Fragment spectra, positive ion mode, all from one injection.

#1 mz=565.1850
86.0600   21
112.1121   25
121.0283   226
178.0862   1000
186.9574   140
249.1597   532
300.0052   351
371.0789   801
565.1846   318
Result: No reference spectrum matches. Ranked ion formulas (unconfirmed): C26H33N2O10S+ (score 0.42, explains 97%). Retention 2.4 min.

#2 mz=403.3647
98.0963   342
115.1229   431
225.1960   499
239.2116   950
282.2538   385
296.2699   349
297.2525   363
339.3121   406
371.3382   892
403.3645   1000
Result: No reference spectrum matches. No formula scored well. Precursor loses CH4O to 371.3382. By mass alone: 115.1229 C6H15N2+, 98.0963 C6H12N+. Retention 2.4 min.

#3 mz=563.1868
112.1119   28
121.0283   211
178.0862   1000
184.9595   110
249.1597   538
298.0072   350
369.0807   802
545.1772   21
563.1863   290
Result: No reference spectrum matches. Ranked ion formulas (unconfirmed): C26H31N2O12+ (score 0.63, explains 93%). The first would be C26H30N2O12 as [M+H]+. Under C26H31N2O12+: fragment formulas: 369.0807 C16H17O10+, 249.1597 C14H21N2O2+, 178.0862 C10H12NO2+, 121.0283 C7H5O2+. Retention 2.4 min.

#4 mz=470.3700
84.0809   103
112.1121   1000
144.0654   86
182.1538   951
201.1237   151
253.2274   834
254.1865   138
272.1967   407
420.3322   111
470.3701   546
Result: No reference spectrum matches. No formula scored well. By mass alone: 144.0654 C6H10NO3+, 112.1121 C7H14N+, 84.0809 C5H10N+. Retention 2.4 min.

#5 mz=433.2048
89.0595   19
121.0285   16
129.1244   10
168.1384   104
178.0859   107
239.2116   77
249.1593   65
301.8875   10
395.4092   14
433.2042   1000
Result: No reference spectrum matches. No formula scored well. By mass alone: 168.1384 C10H18NO+, 89.0595 C4H9O2+. Retention 2.5 min.

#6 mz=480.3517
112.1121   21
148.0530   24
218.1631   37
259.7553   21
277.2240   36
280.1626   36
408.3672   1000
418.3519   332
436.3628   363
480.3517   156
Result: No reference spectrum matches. Ranked ion formulas (unconfirmed): C28H50NO3S+ (score 0.16, explains 57%). Precursor loses CO2 to 436.3628. Retention 2.5 min.

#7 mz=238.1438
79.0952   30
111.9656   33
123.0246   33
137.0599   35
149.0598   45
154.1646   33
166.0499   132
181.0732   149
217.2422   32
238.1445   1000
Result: Best ion formula, uncertain: C13H20NO3+. (p = 0.74). Retention 2.5 min.
Annotated peaks: m/z 137.0599 C8H9O2+ loss of C5H11NO | m/z 149.0598 C9H9O2+ loss of C4H11NO | m/z 166.0499 C8H8NO3+ loss of C5H12 | m/z 181.0732 C9H11NO3+• | m/z 238.1445 C13H20NO3+ precursor

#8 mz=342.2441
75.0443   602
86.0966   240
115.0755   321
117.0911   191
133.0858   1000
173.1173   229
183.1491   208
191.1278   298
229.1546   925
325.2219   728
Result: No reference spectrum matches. No formula scored well. By mass alone: 117.0911 C6H13O2+, 115.0755 C6H11O2+, 86.0966 C5H12N+, 75.0443 C3H7O2+. Retention 2.6 min.

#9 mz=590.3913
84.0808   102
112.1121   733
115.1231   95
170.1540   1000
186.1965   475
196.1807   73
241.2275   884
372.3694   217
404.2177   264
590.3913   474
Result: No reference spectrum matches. Ranked ion formulas (unconfirmed): C31H52N5O6+ (score 0.15, explains 88%). By mass alone: 170.1540 C10H20NO+, 115.1231 C6H15N2+, 112.1121 C7H14N+, 84.0808 C5H10N+. Retention 2.6 min.

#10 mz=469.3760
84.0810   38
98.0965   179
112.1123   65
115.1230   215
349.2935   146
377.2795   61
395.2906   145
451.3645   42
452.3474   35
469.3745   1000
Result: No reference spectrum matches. Ranked ion formulas (unconfirmed): C25H49N4O4+ (score 0.86, explains 94%). The first would be C25H48N4O4 as [M+H]+. Under C25H49N4O4+: fragments: 452.3474 C25H46N3O4+, 451.3645 C25H47N4O3+, 395.2906 C22H39N2O4+, 377.2795 C22H37N2O3+, 115.1230 C6H15N2+, 112.1123 C7H14N+, 98.0965 C6H12N+, 84.0810 C5H10N+. Precursor loses H2O to 451.3645. Retention 2.6 min.

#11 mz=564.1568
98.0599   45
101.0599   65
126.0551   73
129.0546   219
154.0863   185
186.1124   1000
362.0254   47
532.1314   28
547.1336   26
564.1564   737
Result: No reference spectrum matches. No formula scored well. By mass alone: 154.0863 C8H12NO2+, 129.0546 C6H9O3+, 126.0551 C6H8NO2+, 101.0599 C5H9O2+. Retention 2.7 min.

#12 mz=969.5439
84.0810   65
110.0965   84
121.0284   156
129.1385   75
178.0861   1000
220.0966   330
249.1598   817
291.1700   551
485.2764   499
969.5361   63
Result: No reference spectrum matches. No formula scored well. By mass alone: 129.1385 C7H17N2+, 110.0965 C7H12N+, 84.0810 C5H10N+. Retention 2.7 min.

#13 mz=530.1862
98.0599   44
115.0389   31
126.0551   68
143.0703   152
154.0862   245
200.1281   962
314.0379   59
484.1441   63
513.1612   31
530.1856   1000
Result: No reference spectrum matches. Ranked ion formulas (unconfirmed): C23H32NO13+ (score 0.89, explains 92%). Under C23H32NO13+: assigned ions: 484.1441 C21H26NO12+, 200.1281 C10H18NO3+, 154.0862 C8H12NO2+, 143.0703 C7H11O3+, 126.0551 C6H8NO2+, 98.0599 C5H8NO+. Retention 2.8 min.

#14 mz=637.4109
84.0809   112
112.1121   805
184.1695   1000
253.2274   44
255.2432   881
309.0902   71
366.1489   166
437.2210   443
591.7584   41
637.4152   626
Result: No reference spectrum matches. No formula scored well. By mass alone: 112.1121 C7H14N+, 84.0809 C5H10N+. Retention 2.8 min.

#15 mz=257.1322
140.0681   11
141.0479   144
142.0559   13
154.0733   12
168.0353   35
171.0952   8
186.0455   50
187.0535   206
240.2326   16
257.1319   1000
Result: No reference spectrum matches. Ranked ion formulas (unconfirmed): C12H21N2O2S+ (score 0.57, explains 85%). The first would be C12H20N2O2S as [M+H]+. Under C12H21N2O2S+: fragment formulas: 187.0535 C7H11N2O2S+, 141.0479 C6H9N2S+. Retention 2.8 min.

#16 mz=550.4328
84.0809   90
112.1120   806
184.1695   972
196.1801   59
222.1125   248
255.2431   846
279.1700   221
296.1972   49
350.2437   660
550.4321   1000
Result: Best ion formula, uncertain: C30H56N5O4+. (p = 0.51). Retention 2.8 min.
Annotated peaks: m/z 84.0809 C5H10N+ | m/z 112.1120 C7H14N+ | m/z 184.1695 C11H22NO+ | m/z 196.1801 C11H22N3+ | m/z 222.1125 C12H16NO3+ | m/z 255.2431 C15H31N2O+ | m/z 279.1700 C15H23N2O3+ | m/z 296.1972 C15H26N3O3+ | m/z 350.2437 C19H32N3O3+ | m/z 550.4321 C30H56N5O4+ precursor

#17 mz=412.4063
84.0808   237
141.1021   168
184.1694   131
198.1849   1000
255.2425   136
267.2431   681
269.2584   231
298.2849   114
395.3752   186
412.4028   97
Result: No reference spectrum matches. No formula scored well. By mass alone: 84.0808 C5H10N+. Retention 2.9 min.

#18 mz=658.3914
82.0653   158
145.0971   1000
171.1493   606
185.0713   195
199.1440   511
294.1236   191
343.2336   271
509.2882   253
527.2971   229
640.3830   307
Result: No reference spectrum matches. Ranked ion formulas (unconfirmed): C32H56N3O11+ (score 0.18, explains 95%). Precursor loses H2O to 640.3830. By mass alone: 171.1493 C9H19N2O+, 145.0971 C6H13N2O2+, 82.0653 C5H8N+. Retention 2.9 min.

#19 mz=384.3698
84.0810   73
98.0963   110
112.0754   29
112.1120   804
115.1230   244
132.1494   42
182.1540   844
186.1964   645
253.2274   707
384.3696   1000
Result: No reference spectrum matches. Ranked ion formulas (unconfirmed): C21H46N5O+ (score 0.16, explains 91%). By mass alone: 115.1230 C6H15N2+, 112.1120 C7H14N+, 98.0963 C6H12N+, 84.0810 C5H10N+. Retention 2.9 min.

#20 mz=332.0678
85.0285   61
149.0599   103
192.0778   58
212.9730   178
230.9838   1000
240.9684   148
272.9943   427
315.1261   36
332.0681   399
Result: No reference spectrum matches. Ranked ion formulas (unconfirmed): C13H15N3NaO4S+ (score 0.10, explains 77%). Precursor loses C3H9N to 272.9943. By mass alone: 85.0285 C4H5O2+. Retention 2.9 min.

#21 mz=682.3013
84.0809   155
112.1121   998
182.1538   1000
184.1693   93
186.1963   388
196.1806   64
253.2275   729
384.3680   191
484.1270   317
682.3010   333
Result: Best ion formula, uncertain: C36H40F4N5O4+. (p = 0.51). Retention 2.9 min.
Annotated peaks: m/z 84.0809 C5H10N+ | m/z 112.1121 C7H14N+ | m/z 182.1538 C11H20NO+ | m/z 184.1693 C11H22NO+ | m/z 186.1963 C10H24N3+ | m/z 196.1806 C11H22N3+ | m/z 253.2275 C15H29N2O+ | m/z 484.1270 C25H18F4N3O3+ loss of C11H22N2O | m/z 682.3010 C36H40F4N5O4+ precursor
Structure candidates for C36H39F4N5O4 [M+H]+, most likely first: CCOc1cc(C=C2CC(NC(=O)c3cnc(NCC4CCCN4CC)nc3)CC(=Cc3cc(F)c(F)c(OCC)c3)C2=O)cc(F)c1F (0.35) | CCN1CCCC1CNc1nc(C)c(C(=O)NC2CC(=Cc3cc(F)c(F)c(OC)c3)C(=O)C(=Cc3cc(F)c(F)c(OC)c3)C2)c(C)n1 (0.11) | other (0.54)

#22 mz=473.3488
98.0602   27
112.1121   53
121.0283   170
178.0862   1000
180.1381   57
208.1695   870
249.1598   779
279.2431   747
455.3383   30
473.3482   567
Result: Ion C27H45N4O3+, likely [M+H]+ of C27H44N4O3; structure open. Class: Benzene and substituted derivatives. (p = 0.88). Retention 2.9 min.
Annotated peaks: m/z 112.1121 C7H14N+ | m/z 121.0283 C7H5O2+ | m/z 178.0862 C10H12NO2+ | m/z 180.1381 C11H18NO+ | m/z 208.1695 C13H22NO+ | m/z 249.1598 C14H21N2O2+ | m/z 279.2431 C17H31N2O+ loss of C10H14N2O2 | m/z 473.3482 C27H45N4O3+ precursor

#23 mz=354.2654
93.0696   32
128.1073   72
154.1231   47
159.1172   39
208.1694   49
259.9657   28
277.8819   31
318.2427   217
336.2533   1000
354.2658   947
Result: Ion C20H36NO4+, likely [M+H]+ of C20H35NO4; structure open. (p = 0.84). Retention 3.1 min.
Annotated peaks: m/z 128.1073 C7H14NO+ | m/z 154.1231 C9H16NO+ | m/z 208.1694 C13H22NO+ loss of C7H14O3 | m/z 318.2427 C20H32NO2+ loss of 2 H2O | m/z 336.2533 C20H34NO3+ loss of H2O | m/z 354.2658 C20H36NO4+ precursor

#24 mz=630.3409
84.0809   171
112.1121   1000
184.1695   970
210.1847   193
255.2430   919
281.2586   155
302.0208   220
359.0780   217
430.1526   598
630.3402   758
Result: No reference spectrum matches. No formula scored well. By mass alone: 112.1121 C7H14N+, 84.0809 C5H10N+. Retention 3.1 min.

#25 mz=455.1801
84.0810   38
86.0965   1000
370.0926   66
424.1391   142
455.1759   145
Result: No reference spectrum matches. No formula scored well. Precursor loses CH5N to 424.1391. By mass alone: 86.0965 C5H12N+. Retention 3.1 min.

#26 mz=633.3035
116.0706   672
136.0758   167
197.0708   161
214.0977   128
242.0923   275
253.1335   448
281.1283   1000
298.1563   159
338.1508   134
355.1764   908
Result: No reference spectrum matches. No formula scored well. By mass alone: 136.0758 C8H10NO+, 116.0706 C5H10NO2+. Retention 3.1 min.

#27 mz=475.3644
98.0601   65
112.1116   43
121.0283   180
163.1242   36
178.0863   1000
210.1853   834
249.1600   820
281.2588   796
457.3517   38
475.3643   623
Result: Best ion formula, uncertain: C27H47N4O3+. (p = 0.79). Retention 3.1 min.
Annotated peaks: m/z 98.0601 C5H8NO+ | m/z 112.1116 C7H14N+ | m/z 121.0283 C7H5O2+ | m/z 178.0863 C10H12NO2+ | m/z 210.1853 C13H24NO+ | m/z 249.1600 C14H21N2O2+ | m/z 281.2588 C17H33N2O+ loss of C10H14N2O2 | m/z 475.3643 C27H47N4O3+ precursor

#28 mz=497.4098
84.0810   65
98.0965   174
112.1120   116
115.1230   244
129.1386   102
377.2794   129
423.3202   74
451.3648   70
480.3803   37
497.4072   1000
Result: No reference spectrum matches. No formula scored well. By mass alone: 129.1386 C7H17N2+, 115.1230 C6H15N2+, 112.1120 C7H14N+, 98.0965 C6H12N+, 84.0810 C5H10N+. Retention 3.1 min.

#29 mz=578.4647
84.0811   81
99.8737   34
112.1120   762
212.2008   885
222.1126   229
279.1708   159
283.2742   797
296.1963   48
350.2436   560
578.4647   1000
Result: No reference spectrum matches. No formula scored well. By mass alone: 112.1120 C7H14N+, 84.0811 C5H10N+. Retention 3.2 min.

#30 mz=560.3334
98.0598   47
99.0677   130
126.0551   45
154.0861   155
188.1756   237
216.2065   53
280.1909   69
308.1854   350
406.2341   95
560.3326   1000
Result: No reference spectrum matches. Ranked ion formulas (unconfirmed): C30H46N3O7+ (score 0.21, explains 100%). By mass alone: 126.0551 C6H8NO2+. Retention 3.3 min.

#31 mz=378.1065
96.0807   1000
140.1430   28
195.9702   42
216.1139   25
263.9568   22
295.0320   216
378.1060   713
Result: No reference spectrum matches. Ranked ion formulas (unconfirmed): C13H21N3O8P+ (score 0.40, explains 71%); C11H24NO11S+ (score 0.32, explains 73%). By mass alone: 96.0807 C6H10N+. Retention 3.3 min.

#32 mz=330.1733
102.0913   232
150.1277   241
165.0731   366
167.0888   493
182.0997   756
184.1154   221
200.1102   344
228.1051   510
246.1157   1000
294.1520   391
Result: Ion C16H28NO4S+, likely [M+H]+ of C16H27NO4S; structure open. (p = 0.89). Retention 3.4 min.
Annotated peaks: m/z 102.0913 C5H12NO+ | m/z 150.1277 C10H16N+ loss of C6H12O4S | m/z 165.0731 C10H13S+ loss of C6H15NO4 | m/z 167.0888 C10H15S+ loss of C6H13NO4 | m/z 182.0997 C10H16NS+ loss of C6H12O4 | m/z 184.1154 C10H18NS+ loss of C6H10O4 | m/z 200.1102 C10H18NOS+ loss of C6H10O3 | m/z 228.1051 C11H18NO2S+ loss of C5H10O2 | m/z 246.1157 C11H20NO3S+ loss of C5H8O | m/z 294.1520 C16H24NO2S+ loss of 2 H2O

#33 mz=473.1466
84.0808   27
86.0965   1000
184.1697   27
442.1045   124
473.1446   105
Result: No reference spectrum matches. No formula scored well. Precursor loses CH5N to 442.1045. By mass alone: 86.0965 C5H12N+. Retention 3.4 min.

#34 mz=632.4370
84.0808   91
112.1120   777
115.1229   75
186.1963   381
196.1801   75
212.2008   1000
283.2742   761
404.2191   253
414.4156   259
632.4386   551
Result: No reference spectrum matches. No formula scored well. By mass alone: 115.1229 C6H15N2+, 112.1120 C7H14N+, 84.0808 C5H10N+. Retention 3.4 min.

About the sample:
Source: Tunicata
Mass spectrometer: 6545 Q-TOF LC/MS
Preparation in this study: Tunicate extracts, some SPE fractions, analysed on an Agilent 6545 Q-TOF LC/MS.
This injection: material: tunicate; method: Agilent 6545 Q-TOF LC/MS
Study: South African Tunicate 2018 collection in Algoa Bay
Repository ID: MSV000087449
